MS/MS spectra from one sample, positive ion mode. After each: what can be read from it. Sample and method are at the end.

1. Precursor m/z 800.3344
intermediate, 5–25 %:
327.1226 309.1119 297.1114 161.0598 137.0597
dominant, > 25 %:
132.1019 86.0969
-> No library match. No confident formula. Fragments with one fitting formula: 132.1019 C6H14NO2+, 86.0969 C5H12N+. Possible markers: 86.0969 (leucine or isoleucine immonium). It comes off at 121 s.

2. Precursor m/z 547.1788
minor, ≤ 5 %:
461.2742 424.1661 424.1086 351.1036 [C15H20NaO8+] 335.3683 335.3335 335.2939 334.0431 271.7144 188.0441 [C9H9NaO3+•] 187.0367 [C9H8NaO3+] 185.0419 [C6H10NaO5+] 82.9167 71.9520 71.9479 66.0477
intermediate, 5–25 %:
385.1252 [C19H22NaO7+] 350.0965 [C15H19NaO8+•]
dominant, > 25 %:
547.1780 [C25H32NaO12+ precursor]
-> Ion formula probably C25H32NaO12+. A better scan would help confirm this. It comes off at 205 s.

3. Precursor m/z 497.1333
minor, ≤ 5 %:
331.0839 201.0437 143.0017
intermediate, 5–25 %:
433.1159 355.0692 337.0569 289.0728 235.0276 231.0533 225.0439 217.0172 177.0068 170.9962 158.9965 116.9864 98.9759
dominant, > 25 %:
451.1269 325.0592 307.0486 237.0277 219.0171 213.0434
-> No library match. Ranked ion formulas (unconfirmed): C20H25N4O9S+ (score 0.18, explains 96%). Neutral losses: CH2O2 to 451.1269. It comes off at 218 s.

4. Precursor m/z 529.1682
minor, ≤ 5 %:
310.8958 279.3341 259.2060 [C18H27O+] 201.8688 165.8064 93.0410
intermediate, 5–25 %:
499.1540 335.2839 335.2420
dominant, > 25 %:
529.1675 [C25H30NaO11+ precursor] 511.1573 [C25H28NaO10+ (loss of H2O)]
-> Ion formula probably C25H30NaO11+. It comes off at 224 s.

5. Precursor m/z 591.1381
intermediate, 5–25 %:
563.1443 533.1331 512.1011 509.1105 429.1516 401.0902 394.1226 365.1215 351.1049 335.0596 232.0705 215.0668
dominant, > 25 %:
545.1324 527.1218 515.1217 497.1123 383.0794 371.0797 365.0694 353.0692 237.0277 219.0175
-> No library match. Ranked ion formulas (unconfirmed): C24H33O13P2+ (score 0.45, explains 100%). Neutral losses: CO to 563.1443, CH2O2 to 545.1324, CH2O2 + H2O to 527.1218. It comes off at 245 s.

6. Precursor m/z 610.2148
intermediate, 5–25 %:
586.5118 415.3701 355.0705 339.1236 [C20H19O5+] 335.2772 321.1118 [C20H17O4+] 277.0850 [C18H13O3+] 185.0587 [C12H9O2+] 173.0597 [C11H9O2+] 163.0751 [C10H11O2+] 159.0286 [C6H7O5+] 147.0440 [C9H7O2+] 145.0494 [C6H9O4+] 109.0287 [C6H5O2+] 105.0188 [C3H5O4+] 99.0439 [C5H7O2+] 85.0289 [C4H5O2+]
dominant, > 25 %:
309.1111 297.1121 [C18H17O4+] 161.0595 [C10H9O2+] 137.0598 [C8H9O2+] 127.0392 [C6H7O3+]
-> Ion formula probably C32H33N3NaO8+. This ion alone may not settle the call. It comes off at 264 s.

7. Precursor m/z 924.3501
minor, ≤ 5 %:
547.1801 [C27H31O12+] 499.1611 [C26H27O10+] 371.1330 [C17H23O9+] 339.1107 167.0697 [C9H11O3+] 133.0286 [C8H5O2+] 121.0649 [C8H9O+]
intermediate, 5–25 %:
531.1837 [C27H31O11+] 351.1215 [C21H19O5+] 163.0754 [C10H11O2+] 149.0598 [C9H9O2+] 145.0490 [C6H9O4+] 131.0490 [C9H7O+] 127.0392 [C6H7O3+] 97.0284 [C5H5O2+] 85.0289 [C4H5O2+]
dominant, > 25 %:
209.0806 [C11H13O4+] 193.0860 [C11H13O3+] 191.0702 [C11H11O3+] 181.0857 [C10H13O3+] 177.0544 [C10H9O3+] 161.0594 [C10H9O2+]
-> Ion formula probably C43H58NO21+. It comes off at 284 s.

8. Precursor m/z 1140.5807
intermediate, 5–25 %:
667.4016 [C36H59O11+] 467.3154 [C30H43O4+] 449.3056 [C30H41O3+] 437.3033 [C29H41O3+] 421.3109 [C29H41O2+] 309.1183 [C12H21O9+] 273.0960 [C12H17O7+] 255.0863 [C12H15O6+] 225.0751 [C11H13O5+] 203.1430 [C14H19O+] 187.1476 [C14H19+] 147.0648 [C6H11O4+] 129.0546 [C6H9O3+] 115.0392 [C5H7O3+] 111.0439 [C6H7O2+] 97.0287 [C5H5O2+] 83.0496 [C5H7O+]
dominant, > 25 %:
521.3468 503.3364 [C30H47O6+] 485.3256 [C30H45O5+] 455.3146 [C29H43O4+] 85.0289 [C4H5O2+]
-> Ion C53H90NO25+, likely [M+NH4]+ of C53H86O25; structure open. It comes off at 291 s.

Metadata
Species: Platycodon grandiflorus
Acquired on: Orbitrap Fusion
Run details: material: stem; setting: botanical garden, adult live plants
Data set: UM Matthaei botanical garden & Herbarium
